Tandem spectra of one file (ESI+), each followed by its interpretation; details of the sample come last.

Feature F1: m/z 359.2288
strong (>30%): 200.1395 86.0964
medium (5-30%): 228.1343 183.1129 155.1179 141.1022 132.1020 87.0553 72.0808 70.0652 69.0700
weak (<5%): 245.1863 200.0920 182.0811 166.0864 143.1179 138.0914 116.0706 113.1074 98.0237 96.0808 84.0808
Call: Tentatively Asn-Leu-Ile, CCC(C)C(NC(=O)C(CC(C)C)NC(=O)C(N)CC(N)=O)C(=O)O or a related isomer (C16H30N4O5, [M+H]+). Likely class: Polypeptides. Retention time: 2.5 min.
Structure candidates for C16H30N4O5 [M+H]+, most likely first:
  Asn-Ile-Ile, CCC(C)C(NC(=O)C(NC(=O)C(N)CC(N)=O)C(C)CC)C(=O)O: 0.10
  Asn-Ile-Leu, CCC(C)C(NC(=O)C(N)CC(N)=O)C(=O)NC(CC(C)C)C(=O)O: 0.04
  Asn-Leu-Ile, CCC(C)C(NC(=O)C(CC(C)C)NC(=O)C(N)CC(N)=O)C(=O)O: 0.04
  something else: 0.82
Peak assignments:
  69.0700 C5H9+
  70.0652 C4H8N+
  72.0808 C4H10N+
  86.0964 C5H12N+
  87.0553 C3H7N2O+
  132.1020 C6H14NO2+
  141.1022 C7H13N2O+
  155.1179 C8H15N2O+
  183.1129 C9H15N2O2+
  200.1395 C9H18N3O2+
  228.1343 C10H18N3O3+

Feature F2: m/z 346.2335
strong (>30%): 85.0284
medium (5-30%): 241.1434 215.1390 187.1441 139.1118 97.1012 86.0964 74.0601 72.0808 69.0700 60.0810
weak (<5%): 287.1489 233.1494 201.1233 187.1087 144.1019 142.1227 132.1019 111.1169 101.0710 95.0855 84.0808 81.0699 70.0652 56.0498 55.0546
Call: Tentatively Thr-Leu-Ile, CCC(C)C(NC(=O)C(CC(C)C)NC(=O)C(N)C(C)O)C(=O)O or a related isomer (C16H31N3O5, [M+H]+). Likely class: Polypeptides. This scan alone may not settle the call. Retention time: 2.5 min.
Structure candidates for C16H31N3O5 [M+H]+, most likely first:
  Thr-Ile-Ile, CCC(C)C(NC(=O)C(NC(=O)C(N)C(C)O)C(C)CC)C(=O)O: 0.12
  Thr-Ile-Leu, CCC(C)C(NC(=O)C(N)C(C)O)C(=O)NC(CC(C)C)C(=O)O: 0.07
  Thr-Leu-Ile, CCC(C)C(NC(=O)C(CC(C)C)NC(=O)C(N)C(C)O)C(=O)O: 0.05
  something else: 0.76
Peak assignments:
  60.0810 C3H10N+
  69.0700 C5H9+
  70.0652 C4H8N+
  72.0808 C4H10N+
  74.0601 C3H8NO+
  85.0284 C4H5O2+
  86.0964 C5H12N+
  97.1012 C7H13+
  139.1118 C9H15O+
  187.1441 C9H19N2O2+
  215.1390 C10H19N2O3+
  241.1434 C13H21O4+

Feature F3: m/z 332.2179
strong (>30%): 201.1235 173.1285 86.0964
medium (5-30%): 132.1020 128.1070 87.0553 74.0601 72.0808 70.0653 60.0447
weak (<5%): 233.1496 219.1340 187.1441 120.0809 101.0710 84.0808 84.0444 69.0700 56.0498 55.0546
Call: Tentatively Ser-Leu-Ile, CCC(C)C(NC(=O)C(CC(C)C)NC(=O)C(N)CO)C(=O)O or a related isomer (C15H29N3O5, [M+H]+). Likely class: Carboxylic acids and derivatives. Retention time: 2.5 min.
Structure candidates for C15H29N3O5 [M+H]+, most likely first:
  Ser-Ile-Ile, CCC(C)C(NC(=O)C(NC(=O)C(N)CO)C(C)CC)C(=O)O: 0.08
  Ser-Leu-Ile, CCC(C)C(NC(=O)C(CC(C)C)NC(=O)C(N)CO)C(=O)O: 0.04
  Ser-Ile-Leu, CCC(C)C(NC(=O)C(N)CO)C(=O)NC(CC(C)C)C(=O)O: 0.03
  something else: 0.85
Peak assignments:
  60.0447 C2H6NO+
  70.0653 C4H8N+
  72.0808 C4H10N+
  74.0601 C3H8NO+
  86.0964 C5H12N+
  87.0553 C3H7N2O+
  128.1070 C7H14NO+
  132.1020 C6H14NO2+
  173.1285 C8H17N2O2+
  201.1235 C9H17N2O3+

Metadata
Organism: Mus musculus
Mass spectrometer: Q Exactive
Preparation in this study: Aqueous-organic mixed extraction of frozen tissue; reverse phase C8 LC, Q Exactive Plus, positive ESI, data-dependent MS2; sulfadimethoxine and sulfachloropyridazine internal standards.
Material: colon contents
Time: 12 days post infection
Method: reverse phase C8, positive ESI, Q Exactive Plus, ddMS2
Treatment: Trypanosoma cruzi infection
Title: Mice GIMap Large-Intestine Positive
